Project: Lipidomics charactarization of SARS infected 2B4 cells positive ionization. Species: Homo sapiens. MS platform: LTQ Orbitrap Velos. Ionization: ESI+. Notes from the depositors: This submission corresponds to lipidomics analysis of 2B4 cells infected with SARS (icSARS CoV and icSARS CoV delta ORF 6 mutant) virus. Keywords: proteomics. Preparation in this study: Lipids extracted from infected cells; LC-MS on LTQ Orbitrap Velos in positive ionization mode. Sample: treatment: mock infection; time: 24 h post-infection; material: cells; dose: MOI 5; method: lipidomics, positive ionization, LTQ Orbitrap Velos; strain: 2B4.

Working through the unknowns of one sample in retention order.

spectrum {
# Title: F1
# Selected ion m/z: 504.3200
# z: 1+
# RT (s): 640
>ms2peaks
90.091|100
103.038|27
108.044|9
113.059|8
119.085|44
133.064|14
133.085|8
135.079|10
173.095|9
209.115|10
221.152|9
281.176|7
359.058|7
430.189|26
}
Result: Tentative formulas, best first: C29H47NO4P+ 0.21. Fragments with one fitting formula: 133.085 C6H13O3+, 119.085 C9H11+, 113.059 C6H9O2+, 108.044 C6H6NO+, 103.038 C4H7O3+, 90.091 C4H12NO+.

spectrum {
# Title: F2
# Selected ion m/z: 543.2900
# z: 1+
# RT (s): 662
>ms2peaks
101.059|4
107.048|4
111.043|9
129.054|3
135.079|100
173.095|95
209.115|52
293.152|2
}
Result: Tentative composition C31H43O8+. (p = 0.70).
Peak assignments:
  111.043 C6H7O2+
  135.079 C9H11O+
  173.095 C12H13O+
  209.115 C12H17O3+

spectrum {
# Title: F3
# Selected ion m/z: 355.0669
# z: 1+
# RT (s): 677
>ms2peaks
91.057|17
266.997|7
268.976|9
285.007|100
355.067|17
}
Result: Likely siloxane background ion. (p = 0.95)

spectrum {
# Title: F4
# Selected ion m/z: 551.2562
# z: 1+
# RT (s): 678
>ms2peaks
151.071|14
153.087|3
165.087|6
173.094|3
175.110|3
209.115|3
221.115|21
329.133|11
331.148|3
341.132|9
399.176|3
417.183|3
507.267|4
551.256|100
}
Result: Tentative composition C30H40NaO8+. A better scan would help confirm this. (p = 0.76).
Peak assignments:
  151.071 C7H12NaO2+
  153.087 C7H14NaO2+
  165.087 C8H14NaO2+
  173.094 C12H13O+
  175.110 C12H15O+
  209.115 C12H17O3+
  221.115 C13H17O3+
  329.133 C17H22NaO5+
  331.148 C17H24NaO5+
  341.132 C18H22NaO5+
  417.183 C21H30NaO7+
  507.267 C29H40NaO6+
  551.256 C30H40NaO8+ precursor

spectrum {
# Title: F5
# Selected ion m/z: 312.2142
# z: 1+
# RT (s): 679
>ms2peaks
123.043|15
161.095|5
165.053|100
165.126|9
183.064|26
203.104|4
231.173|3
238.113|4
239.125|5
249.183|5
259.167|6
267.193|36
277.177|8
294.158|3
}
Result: Likely formula C17H26O4 ([M+NH4]+, ion C17H30NO4+). (p = 0.87).
Peak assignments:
  123.043 C7H7O2+
  161.095 C11H13O+
  165.053 C9H9O3+
  165.126 C11H17O+
  183.064 C9H11O4+
  239.125 C13H19O4+
  249.183 C16H25O2+
  259.167 C17H23O2+
  267.193 C16H27O3+
  277.177 C17H25O3+

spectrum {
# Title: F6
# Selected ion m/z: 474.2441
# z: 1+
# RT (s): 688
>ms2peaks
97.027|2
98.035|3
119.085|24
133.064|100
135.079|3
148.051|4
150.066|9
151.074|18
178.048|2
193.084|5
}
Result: Tentative composition C26H36NO7+. A better scan would help confirm this. (p = 0.74).
Peak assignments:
  119.085 C9H11+
  133.064 C9H9O+
  151.074 C9H11O2+
  193.084 C11H13O3+

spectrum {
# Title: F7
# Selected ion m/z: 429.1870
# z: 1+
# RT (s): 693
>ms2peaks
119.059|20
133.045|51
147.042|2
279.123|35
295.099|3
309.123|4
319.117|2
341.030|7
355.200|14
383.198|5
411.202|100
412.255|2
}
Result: Tentative composition C24H29O7+. A better scan would help confirm this. Some main peaks are unassigned, so the spectrum may be mixed.

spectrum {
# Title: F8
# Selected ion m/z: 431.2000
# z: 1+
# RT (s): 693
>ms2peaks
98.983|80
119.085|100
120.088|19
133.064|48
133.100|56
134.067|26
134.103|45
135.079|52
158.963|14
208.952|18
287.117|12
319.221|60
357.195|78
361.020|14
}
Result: Tentative composition C22H32NaO7+. A better scan would help confirm this. (p = 0.77).
Peak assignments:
  119.085 C9H11+
  133.064 C9H9O+
  133.100 C10H13+
  135.079 C9H11O+

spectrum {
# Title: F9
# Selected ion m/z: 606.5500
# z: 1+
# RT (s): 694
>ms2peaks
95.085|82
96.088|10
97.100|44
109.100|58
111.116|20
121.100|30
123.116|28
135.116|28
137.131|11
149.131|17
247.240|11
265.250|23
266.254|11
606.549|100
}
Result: Fragments with one fitting formula: 149.131 C11H17+, 137.131 C10H17+, 135.116 C10H15+, 123.116 C9H15+, 121.100 C9H13+, 111.116 C8H15+, 109.100 C8H13+, 97.100 C7H13+, 95.085 C7H11+.

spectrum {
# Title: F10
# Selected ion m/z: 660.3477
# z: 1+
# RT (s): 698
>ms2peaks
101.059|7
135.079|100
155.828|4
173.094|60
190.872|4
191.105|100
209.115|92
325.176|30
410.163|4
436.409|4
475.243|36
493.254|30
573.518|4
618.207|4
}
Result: [M+NH4]+ of C39H46O8, probably CC(C)(c1ccc(OCC(O)CO)cc1)c1ccc(OCC(O)COc2ccc(C(C)(C)c3ccc(OCC4CO4)cc3)cc2)cc1. (p = 0.77).
Ranked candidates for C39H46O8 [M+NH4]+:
  CC(C)(c1ccc(OCC(O)CO)cc1)c1ccc(OCC(O)COc2ccc(C(C)(C)c3ccc(OCC4CO4)cc3)cc2)cc1 0.77
  none of these 0.23
Peak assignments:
  101.059 C5H9O2+
  135.079 C9H11O+
  173.094 C12H13O+
  191.105 C12H15O2+ (*C(C)(C)c1ccc(OCC2CO2)cc1)
  209.115 C12H17O3+ (*C(C)(C)c1ccc(OCC(O)CO)cc1)
  325.176 C21H25O3+
  475.243 C30H35O5+
  493.254 C30H37O6+

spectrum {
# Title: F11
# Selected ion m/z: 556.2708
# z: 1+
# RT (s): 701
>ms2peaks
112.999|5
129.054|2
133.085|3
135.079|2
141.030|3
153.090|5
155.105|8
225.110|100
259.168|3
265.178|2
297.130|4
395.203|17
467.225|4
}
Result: Likely formula C27H38O11 ([M+NH4]+, ion C27H42NO11+). (p = 0.82).
Ranked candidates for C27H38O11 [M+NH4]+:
  C=CC(=O)OCC(CC)(COCCC(=O)OCC(CC)(COC(=O)C=C)COC(=O)C=C)COC(=O)C=C 0.46
  C=CC(=O)OCCC(=O)OCC(CC)(COCC(CC)(COC(=O)C=C)COC(=O)C=C)COC(=O)C=C (in silico) 0.04
  none of these 0.50
Peak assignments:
  153.090 C9H13O2+
  155.105 C9H15O2+
  225.110 C12H17O4+
  395.203 C21H31O7+
  467.225 C24H35O9+

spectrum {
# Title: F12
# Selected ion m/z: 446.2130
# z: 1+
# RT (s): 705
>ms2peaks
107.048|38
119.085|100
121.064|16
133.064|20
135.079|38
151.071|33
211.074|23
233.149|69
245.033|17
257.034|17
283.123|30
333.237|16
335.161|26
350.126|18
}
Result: Fragments with one fitting formula: 135.079 C9H11O+, 121.064 C8H9O+, 119.085 C9H11+, 107.048 C7H7O+.

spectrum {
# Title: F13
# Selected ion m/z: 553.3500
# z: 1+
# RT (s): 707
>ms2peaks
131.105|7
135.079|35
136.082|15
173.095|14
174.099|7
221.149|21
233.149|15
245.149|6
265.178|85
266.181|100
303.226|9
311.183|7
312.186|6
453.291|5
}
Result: Fragments with one fitting formula: 135.079 C9H11O+, 131.105 C7H15O2+.

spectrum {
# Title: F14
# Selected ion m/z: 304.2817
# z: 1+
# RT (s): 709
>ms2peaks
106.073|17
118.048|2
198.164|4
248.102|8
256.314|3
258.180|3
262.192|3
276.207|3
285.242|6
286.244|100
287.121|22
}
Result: Ion formula C17H38NO3+; adduct and structure open. A better scan would help confirm this. Some main peaks are unassigned, so the spectrum may be mixed.

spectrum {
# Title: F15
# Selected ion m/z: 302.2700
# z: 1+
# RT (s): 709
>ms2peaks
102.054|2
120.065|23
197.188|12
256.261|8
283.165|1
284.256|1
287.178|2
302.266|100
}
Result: Fragments with one fitting formula: 120.065 C4H10NO3+, 102.054 C4H8NO2+.

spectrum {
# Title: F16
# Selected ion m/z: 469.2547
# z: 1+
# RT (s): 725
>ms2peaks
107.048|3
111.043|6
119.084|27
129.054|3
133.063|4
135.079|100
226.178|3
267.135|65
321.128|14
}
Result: Tentative composition C28H37O6+. A better scan would help confirm this. (p = 0.81).
Peak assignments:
  111.043 C6H7O2+
  119.084 C9H11+
  133.063 C9H9O+
  135.079 C9H11O+
  267.135 C18H19O2+

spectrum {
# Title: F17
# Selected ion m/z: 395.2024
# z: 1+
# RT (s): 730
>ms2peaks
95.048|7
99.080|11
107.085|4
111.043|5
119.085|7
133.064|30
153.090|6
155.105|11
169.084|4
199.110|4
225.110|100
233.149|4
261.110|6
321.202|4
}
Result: Tentative formulas, best first: C21H31O7+ 0.77. If right, neutral C21H30O7, [M+H]+. Under C21H31O7+: assigned ions: 261.110 C15H17O4+, 225.110 C12H17O4+, 199.110 C14H15O+, 155.105 C9H15O2+, 153.090 C9H13O2+, 133.064 C9H9O+, 119.085 C9H11+, 111.043 C6H7O2+, 99.080 C6H11O+, 95.048 C6H7O+.

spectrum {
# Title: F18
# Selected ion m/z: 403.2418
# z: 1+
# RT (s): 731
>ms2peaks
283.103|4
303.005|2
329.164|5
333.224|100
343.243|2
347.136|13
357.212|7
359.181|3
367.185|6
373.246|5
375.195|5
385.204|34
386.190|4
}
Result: Tentative composition C22H36NaO5+. This ion alone may not settle the call. Some main peaks are unassigned, so the spectrum may be mixed.

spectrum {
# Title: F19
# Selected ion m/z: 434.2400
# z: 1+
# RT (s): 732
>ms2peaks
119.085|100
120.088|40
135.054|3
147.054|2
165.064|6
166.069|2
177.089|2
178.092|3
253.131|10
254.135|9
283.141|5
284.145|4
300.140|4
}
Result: Fragments with one fitting formula: 119.085 C9H11+.

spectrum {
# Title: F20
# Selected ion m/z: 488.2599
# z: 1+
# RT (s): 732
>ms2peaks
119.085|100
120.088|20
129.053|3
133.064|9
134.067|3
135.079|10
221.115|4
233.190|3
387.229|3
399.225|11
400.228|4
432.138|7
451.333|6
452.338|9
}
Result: Tentative composition C27H38NO7+. A better scan would help confirm this. (p = 0.73).
Peak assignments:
  119.085 C9H11+
  133.064 C9H9O+
  135.079 C9H11O+
  221.115 C13H17O3+

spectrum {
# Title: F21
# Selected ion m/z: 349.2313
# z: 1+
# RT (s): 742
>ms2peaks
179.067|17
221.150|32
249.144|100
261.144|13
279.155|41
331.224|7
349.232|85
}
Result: Tentative formulas, best first: C19H34NaO4+ 0.13.

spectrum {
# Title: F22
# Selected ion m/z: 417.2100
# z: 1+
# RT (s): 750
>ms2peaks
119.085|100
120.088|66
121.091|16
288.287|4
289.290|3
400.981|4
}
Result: Tentative formulas, best first: C21H29N4O5+ 0.19. Fragments with one fitting formula: 119.085 C9H11+.

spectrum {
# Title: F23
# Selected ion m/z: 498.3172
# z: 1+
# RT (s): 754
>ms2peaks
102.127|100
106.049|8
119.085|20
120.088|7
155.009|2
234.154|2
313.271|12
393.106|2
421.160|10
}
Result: Fragments with one fitting formula: 119.085 C9H11+, 106.049 C3H8NO3+, 102.127 C6H16N+.

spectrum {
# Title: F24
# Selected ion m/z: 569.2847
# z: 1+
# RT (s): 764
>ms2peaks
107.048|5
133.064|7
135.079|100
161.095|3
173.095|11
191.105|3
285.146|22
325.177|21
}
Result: [M+H]+ of C36H40O6; a weak lead is CC(C)(c1ccc(O)cc1)c1ccc(OCC(O)COc2ccc(C(C)(C)c3ccc(OCC4CO4)cc3)cc2)cc1 or something close to it. (p = 0.51).
Ranked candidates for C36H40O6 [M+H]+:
  CC1(C)c2ccc(cc2)OCC(O)COc2ccc(cc2)C(C)(C)c2ccc(cc2)OCC(O)COc2ccc1cc2 0.30
  CC(C)(c1ccc(O)cc1)c1ccc(OCC(O)COc2ccc(C(C)(C)c3ccc(OCC4CO4)cc3)cc2)cc1 0.25
  none of these 0.45
Peak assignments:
  107.048 C7H7O+
  133.064 C9H9O+
  135.079 C9H11O+
  173.095 C12H13O+
  285.146 C18H21O3+
  325.177 C21H25O3+

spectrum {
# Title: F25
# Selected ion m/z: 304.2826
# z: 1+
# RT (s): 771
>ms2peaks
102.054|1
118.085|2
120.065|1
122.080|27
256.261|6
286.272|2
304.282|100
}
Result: [M+H]+ of C17H37NO3; a weak lead is N,N-bis(2-hydroxyethyl)tridecan-1-amine oxide, CCCCCCCCCCCCC[N+]([O-])(CCO)CCO or something close to it. (p = 0.69).
Ranked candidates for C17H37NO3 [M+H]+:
  N,N-bis(2-hydroxyethyl)tridecan-1-amine oxide, CCCCCCCCCCCCC[N+]([O-])(CCO)CCO 0.69
  none of these 0.31
Peak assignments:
  102.054 C4H8NO2+
  118.085 C5H12NO2+
  122.080 C4H12NO3+
  256.261 C16H34NO+
  286.272 C17H36NO2+
  304.282 C17H38NO3+ precursor

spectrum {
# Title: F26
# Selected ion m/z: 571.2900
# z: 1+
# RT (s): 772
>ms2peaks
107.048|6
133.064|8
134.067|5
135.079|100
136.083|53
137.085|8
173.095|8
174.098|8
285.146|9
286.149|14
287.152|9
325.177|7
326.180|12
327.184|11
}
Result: Fragments with one fitting formula: 135.079 C9H11O+, 107.048 C7H7O+.

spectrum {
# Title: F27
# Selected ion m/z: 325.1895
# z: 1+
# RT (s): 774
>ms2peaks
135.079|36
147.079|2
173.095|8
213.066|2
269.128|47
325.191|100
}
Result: Tentative formulas, best first: C18H30O3P+ 0.17; C19H30ClO2+ 0.08. Mass differences fit C4H8 to 269.128. Fragments with one fitting formula: 135.079 C9H11O+.

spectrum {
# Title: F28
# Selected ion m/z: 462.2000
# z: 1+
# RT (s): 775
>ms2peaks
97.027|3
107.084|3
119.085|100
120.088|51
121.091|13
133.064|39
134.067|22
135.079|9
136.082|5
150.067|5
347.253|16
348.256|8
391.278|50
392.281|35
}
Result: Tentative composition C26H28N3O5+. A better scan would help confirm this. (p = 0.75).
Peak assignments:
  119.085 C9H11+
  133.064 C9H9O+
  135.079 C9H11O+

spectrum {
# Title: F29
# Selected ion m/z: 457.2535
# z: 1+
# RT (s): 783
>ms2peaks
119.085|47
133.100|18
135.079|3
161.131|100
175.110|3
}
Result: Tentative composition C27H37O6+. A better scan would help confirm this. (p = 0.68).
Peak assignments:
  119.085 C9H11+
  133.100 C10H13+
  161.131 C12H17+
